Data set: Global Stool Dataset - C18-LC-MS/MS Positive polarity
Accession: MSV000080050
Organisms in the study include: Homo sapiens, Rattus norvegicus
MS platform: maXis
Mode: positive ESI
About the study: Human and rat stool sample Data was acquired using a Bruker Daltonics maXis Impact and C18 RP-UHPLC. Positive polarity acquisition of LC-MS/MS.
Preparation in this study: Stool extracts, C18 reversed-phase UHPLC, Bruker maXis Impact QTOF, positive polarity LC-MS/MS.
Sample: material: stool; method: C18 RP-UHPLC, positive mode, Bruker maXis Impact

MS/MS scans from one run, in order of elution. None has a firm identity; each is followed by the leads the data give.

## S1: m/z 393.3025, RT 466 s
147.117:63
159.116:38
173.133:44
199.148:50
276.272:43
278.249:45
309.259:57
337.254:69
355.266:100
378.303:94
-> C24H41O4+; most likely C24H40O4 as [M+H]+. No structure assigned. Likely class: Steroids and steroid derivatives. Confidence 0.71.
Assigned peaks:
147.117 C11H15+
159.116 C12H15+
173.133 C13H17+
199.148 C15H19+ loss of C9H22O4
309.259 C23H33+ loss of CH8O4
Structure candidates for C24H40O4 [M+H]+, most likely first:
CC(CCC(=O)O)C1CCC2C3CCC4CC(O)CCC4(C)C3C(O)CC12C 6%
Isodeoxycholic acid, CC(CCC(=O)O)C1CCC2C3C(O)CC4CCCCC4(C)C3CC(O)C12C 4%
Hyodeoxycholic acid, CC(CCC(=O)O)C1CCC2C3CC(O)C4CC(O)CCC4(C)C3CCC12C 3%
something else 87%

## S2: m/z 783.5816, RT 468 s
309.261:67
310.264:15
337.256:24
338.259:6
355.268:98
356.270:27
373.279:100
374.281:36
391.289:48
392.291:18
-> Tentative composition C48H79O8+. This scan alone may not settle the call. Confidence 0.77.
Assigned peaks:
309.261 C23H33+
337.256 C24H33O+
355.268 C24H35O2+
373.279 C24H37O3+
391.289 C24H39O4+

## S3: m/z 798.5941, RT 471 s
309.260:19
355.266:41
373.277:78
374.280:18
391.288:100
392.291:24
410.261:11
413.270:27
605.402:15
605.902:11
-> Tentative composition C48H80NO8+. This ion alone may not settle the call. Confidence 0.62.
Assigned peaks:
309.260 C23H33+
355.266 C24H35O2+
373.277 C24H37O3+
391.288 C24H39O4+
413.270 C26H37O4+
605.402 C35H57O8+ loss of C13H23N

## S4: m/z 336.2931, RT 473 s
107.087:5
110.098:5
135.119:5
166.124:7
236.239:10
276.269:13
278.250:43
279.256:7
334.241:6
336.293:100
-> Tentative composition C21H38NO2+. Confidence 0.84.
Assigned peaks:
107.087 C8H11+
110.098 C7H12N+
135.119 C10H15+
166.124 C10H16NO+ loss of C11H22O
236.239 C16H30N+ loss of C5H8O2
276.269 C19H34N+ loss of C2H4O2
278.250 C18H32NO+ loss of C3H6O
336.293 C21H38NO2+ precursor
Structure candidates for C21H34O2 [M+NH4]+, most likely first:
Methasterone, CC1CC2(C)C(CCC3C2CCC2(C)C3CCC2(C)O)CC1=O 7%
3alpha-hydroxy-5alpha-pregnan-20-one, CC(=O)C1CCC2C3CCC4CC(O)CCC4(C)C3CCC12C 3%
something else 90%

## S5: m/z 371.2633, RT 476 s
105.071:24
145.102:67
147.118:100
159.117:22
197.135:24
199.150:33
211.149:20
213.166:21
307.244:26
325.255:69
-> Composition C24H35O3+; not identified further. This scan alone may not settle the call. Confidence 0.91.
Assigned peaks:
105.071 C8H9+
145.102 C11H13+
147.118 C11H15+
159.117 C12H15+
197.135 C15H17+ loss of C9H18O3
199.150 C15H19+ loss of C9H16O3
211.149 C16H19+ loss of C8H16O3
213.166 C16H21+ loss of C8H14O3
307.244 C23H31+ loss of CH2O2 + H2O
325.255 C23H33O+ loss of CH2O2

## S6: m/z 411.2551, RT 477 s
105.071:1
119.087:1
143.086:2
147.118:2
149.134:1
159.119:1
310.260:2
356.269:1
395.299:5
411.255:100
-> Tentative composition C24H36NaO4+. This scan alone may not settle the call. Confidence 0.74.
Assigned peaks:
105.071 C8H9+
119.087 C9H11+
143.086 C11H11+
147.118 C11H15+
149.134 C11H17+
159.119 C12H15+
411.255 C24H36NaO4+ precursor

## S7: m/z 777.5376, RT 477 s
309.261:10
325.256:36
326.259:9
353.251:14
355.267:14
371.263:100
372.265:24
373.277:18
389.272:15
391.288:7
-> Tentative composition C48H73O8+. This scan alone may not settle the call. Confidence 0.82.
Assigned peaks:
309.261 C23H33+
325.256 C23H33O+
355.267 C24H35O2+
371.263 C24H35O3+
373.277 C24H37O3+
389.272 C24H37O4+
391.288 C24H39O4+

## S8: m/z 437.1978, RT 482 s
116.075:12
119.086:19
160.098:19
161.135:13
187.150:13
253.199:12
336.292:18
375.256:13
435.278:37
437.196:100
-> Tentative composition C24H30NaO6+. This scan alone may not settle the call.

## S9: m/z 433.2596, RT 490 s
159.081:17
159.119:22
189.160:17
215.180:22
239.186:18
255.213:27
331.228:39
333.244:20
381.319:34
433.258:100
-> Tentative composition C25H37O6+. Confidence 0.75.
Assigned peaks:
159.081 C11H11O+
159.119 C12H15+
215.180 C16H23+
255.213 C19H27+ loss of C6H10O6
331.228 C21H31O3+ loss of C4H6O3
333.244 C21H33O3+ loss of C4H4O3
433.258 C25H37O6+ precursor

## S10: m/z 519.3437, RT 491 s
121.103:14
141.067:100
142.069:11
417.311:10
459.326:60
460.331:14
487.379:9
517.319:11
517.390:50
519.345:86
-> Precursor loses C2H4O2 to 459.326. Small ions: 121.103 C9H13+.

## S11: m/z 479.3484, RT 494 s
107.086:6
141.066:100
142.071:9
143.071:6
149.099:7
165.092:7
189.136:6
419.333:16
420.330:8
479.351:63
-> Tentative composition C30H48NaO3+. This ion alone may not settle the call. Confidence 0.63.
Assigned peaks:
107.086 C8H11+
165.092 C10H13O2+
479.351 C30H48NaO3+ precursor

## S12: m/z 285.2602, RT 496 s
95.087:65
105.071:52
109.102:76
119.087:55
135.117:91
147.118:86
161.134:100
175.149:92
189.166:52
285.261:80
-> Likely pregnanediol, CC(O)C1CCC2C3CCC4CC(O)CCC4(C)C3CCC12C or a close isomer (C21H36O2, [M+H-2H2O]+). Confidence 0.70.
Assigned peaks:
95.087 C7H11+ loss of C14H22
105.071 C8H9+ loss of C13H24
109.102 C8H13+ loss of C13H20
119.087 C9H11+ loss of C12H22
135.117 C10H15+ loss of C11H18
147.118 C11H15+ loss of C10H18
161.134 C12H17+ loss of C9H16
175.149 C13H19+ loss of C8H14
189.166 C14H21+ loss of C7H12
285.261 C21H33+ precursor
Structure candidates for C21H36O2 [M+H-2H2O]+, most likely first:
pregnanediol, CC(O)C1CCC2C3CCC4CC(O)CCC4(C)C3CCC12C 38%
something else 62%

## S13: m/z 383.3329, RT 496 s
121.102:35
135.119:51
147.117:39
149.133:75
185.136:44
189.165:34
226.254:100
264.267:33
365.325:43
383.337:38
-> Composition C27H43O+; not identified further.

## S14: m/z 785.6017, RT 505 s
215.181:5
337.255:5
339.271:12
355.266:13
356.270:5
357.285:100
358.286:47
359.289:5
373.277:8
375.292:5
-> Composition C48H81O8+; not identified further. Much of the strong signal is not assigned to this ion.

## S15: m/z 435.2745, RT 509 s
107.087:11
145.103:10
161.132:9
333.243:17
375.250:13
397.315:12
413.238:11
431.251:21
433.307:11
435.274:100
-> Precursor loses C2H4O2 to 375.250. Small ions: 107.087 C8H11+.

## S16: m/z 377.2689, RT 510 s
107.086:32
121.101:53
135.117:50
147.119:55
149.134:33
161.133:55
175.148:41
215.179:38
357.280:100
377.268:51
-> Tentative composition C23H37O4+. Confidence 0.79.
Assigned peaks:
107.086 C8H11+
121.101 C9H13+
135.117 C10H15+
147.119 C11H15+
149.134 C11H17+
161.133 C12H17+
175.148 C13H19+
215.179 C16H23+ loss of C7H14O4
377.268 C23H37O4+ precursor

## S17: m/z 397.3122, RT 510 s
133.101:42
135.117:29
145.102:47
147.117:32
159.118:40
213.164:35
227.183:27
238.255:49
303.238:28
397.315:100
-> C27H41O2+; most likely C27H44O4 as [M+H-2H2O]+. No structure assigned. Likely class: Steroids and steroid derivatives. Confidence 0.73.
Assigned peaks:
133.101 C10H13+
135.117 C10H15+
145.102 C11H13+
147.117 C11H15+
159.118 C12H15+
213.164 C16H21+ loss of C11H20O2
397.315 C27H41O2+ precursor

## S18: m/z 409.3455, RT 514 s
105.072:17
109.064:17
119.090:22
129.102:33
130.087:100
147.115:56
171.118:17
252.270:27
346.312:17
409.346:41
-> A weak lead: FA 18:2 amide of lysine, C24H44N2O3, [M+H]+. Confidence 0.58.
Assigned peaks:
105.072 C8H9+
109.064 C7H9O+
129.102 C6H13N2O+
130.087 C6H12NO2+
147.115 C6H15N2O2+
171.118 C13H15+
252.270 C17H34N+ loss of C7H11NO3
346.312 C23H40NO+ loss of CH5NO2
409.346 C24H45N2O3+ precursor

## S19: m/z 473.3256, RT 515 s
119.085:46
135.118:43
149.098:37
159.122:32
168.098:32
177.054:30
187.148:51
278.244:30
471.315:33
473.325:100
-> Tentative composition C27H46NaO5+. This ion alone may not settle the call.

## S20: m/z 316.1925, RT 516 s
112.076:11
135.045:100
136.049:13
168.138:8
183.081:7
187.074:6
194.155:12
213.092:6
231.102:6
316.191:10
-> [M+H]+ of C19H25NO3, probably piperettine, O=C(CCCCC=Cc1ccc2c(c1)OCO2)N1CCCCC1. Confidence 0.75.
Assigned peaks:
112.076 C6H10NO+ (*C(=O)N1CCCCC1)
135.045 C8H7O2+ loss of C11H19NO
168.138 C10H18NO+ (*CCCCC(=O)N1CCCCC1)
183.081 C13H11O+ loss of C6H15NO2
187.074 C12H11O2+ loss of C7H15NO
194.155 C12H20NO+ (*C=CCCCCC(=O)N1CCCCC1)
213.092 C14H13O2+ loss of C5H13NO
231.102 C14H15O3+ (*C(=O)CCCCC=Cc1ccc2c(c1)OCO2)
316.191 C19H26NO3+ precursor
Structure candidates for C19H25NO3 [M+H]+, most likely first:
piperettine, O=C(CCCCC=Cc1ccc2c(c1)OCO2)N1CCCCC1 75%
something else 25%

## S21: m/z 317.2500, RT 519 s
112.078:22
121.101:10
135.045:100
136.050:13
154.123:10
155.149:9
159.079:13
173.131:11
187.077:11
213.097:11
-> Tentative composition C21H33O2+. Confidence 0.66.
Assigned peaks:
121.101 C9H13+ loss of C12H20O2
135.045 C8H7O2+ loss of C13H26
159.079 C11H11O+ loss of C10H22O
Structure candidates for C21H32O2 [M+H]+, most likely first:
Norboletone, CCC1(O)CCC2C3CCC4=CC(=O)CCC4C3CCC21CC 10%
Calusterone, CC1CC2=CC(=O)CCC2(C)C2CCC3(C)C(CCC3(C)O)C12 5%
5-tetradec-1-enyl-1,3-benzodioxole, CCCCCCCCCCCCC=Cc1ccc2c(c1)OCO2 3%
something else 82%

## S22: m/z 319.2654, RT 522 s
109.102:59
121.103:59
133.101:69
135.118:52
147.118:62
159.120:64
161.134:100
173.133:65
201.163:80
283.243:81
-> [M+H]+ of C21H34O2; a weak lead is 3alpha-hydroxy-5alpha-pregnan-20-one, CC(=O)C1CCC2C3CCC4CC(O)CCC4(C)C3CCC12C or something close to it. Likely class: Steroids and steroid derivatives. Confidence 0.51.
Assigned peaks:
109.102 C8H13+
121.103 C9H13+ loss of C12H22O2
133.101 C10H13+ loss of C11H22O2
135.118 C10H15+ loss of C11H20O2
147.118 C11H15+ loss of C10H20O2
161.134 C12H17+ loss of C9H18O2
173.133 C13H17+ loss of C8H18O2
201.163 C15H21+ loss of C6H14O2
283.243 C21H31+ loss of 2 H2O
Structure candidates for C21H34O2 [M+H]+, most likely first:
3alpha-hydroxy-5alpha-pregnan-20-one, CC(=O)C1CCC2C3CCC4CC(O)CCC4(C)C3CCC12C 32%
CC(=O)C1CCC2C3CCC4CC(C)(O)CCC4C3CCC12C 6%
CC(=O)C1CCC2C3CCC4(C)CC(O)CCC4C3CCC12C 4%
CC=C1CCC2C3CCC4CC(O)CCC4(C)C3C(O)CC12C 3%
something else 55%

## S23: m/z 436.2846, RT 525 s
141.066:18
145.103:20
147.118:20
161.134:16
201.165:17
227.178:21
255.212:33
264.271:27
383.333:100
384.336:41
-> Tentative composition C21H43NO6P+. This scan alone may not settle the call. Confidence 0.74.
Assigned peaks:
145.103 C11H13+
147.118 C11H15+
161.134 C12H17+
201.165 C15H21+
227.178 C17H23+
255.212 C19H27+ loss of C2H16NO6P
264.271 C18H34N+ loss of C3H9O6P

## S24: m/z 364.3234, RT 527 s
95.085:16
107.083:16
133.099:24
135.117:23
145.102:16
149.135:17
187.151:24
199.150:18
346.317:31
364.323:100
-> Tentative composition C23H42NO2+.

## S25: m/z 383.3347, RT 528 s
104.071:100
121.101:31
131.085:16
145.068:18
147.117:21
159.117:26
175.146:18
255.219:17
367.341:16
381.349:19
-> Small ions: 104.071 C4H10NO2+.

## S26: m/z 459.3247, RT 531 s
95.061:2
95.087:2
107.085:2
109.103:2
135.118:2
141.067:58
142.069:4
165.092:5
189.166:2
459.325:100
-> Tentative composition C27H43N2O4+. This scan alone may not settle the call. Confidence 0.77.
Assigned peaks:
135.118 C10H15+
141.067 C6H9N2O2+
165.092 C10H13O2+
459.325 C27H43N2O4+ precursor

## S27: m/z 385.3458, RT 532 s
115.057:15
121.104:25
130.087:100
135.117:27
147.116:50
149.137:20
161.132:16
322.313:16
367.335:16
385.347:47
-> Tentative composition C27H45O+. Much of the strong signal is not assigned to this ion.

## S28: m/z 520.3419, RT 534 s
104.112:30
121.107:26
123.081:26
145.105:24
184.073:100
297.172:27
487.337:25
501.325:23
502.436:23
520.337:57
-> Tentative composition C26H51NO7P+. Likely class: Glycerophospholipids. Confidence 0.55.
Assigned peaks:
123.081 C8H11O+
184.073 C5H15NO4P+
520.337 C26H51NO7P+ precursor

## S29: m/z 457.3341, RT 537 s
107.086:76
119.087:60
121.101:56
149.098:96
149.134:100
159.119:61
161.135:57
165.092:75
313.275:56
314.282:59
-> Tentative composition C29H45O4+. Confidence 0.79.
Assigned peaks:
107.086 C8H11+
119.087 C9H11+
121.101 C9H13+
149.098 C10H13O+
149.134 C11H17+
159.119 C12H15+
165.092 C10H13O2+
313.275 C19H37O3+ loss of C10H8O

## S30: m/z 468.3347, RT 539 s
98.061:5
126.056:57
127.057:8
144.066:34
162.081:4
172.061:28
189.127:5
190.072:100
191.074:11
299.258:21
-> Composition C26H46NO6+; not identified further. This scan alone may not settle the call. Confidence 0.93.
Assigned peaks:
98.061 C5H8NO+
126.056 C6H8NO2+
144.066 C6H10NO3+
172.061 C7H10NO4+
189.127 C13H17O+
190.072 C7H12NO5+
299.258 C18H35O3+ loss of C8H11NO3
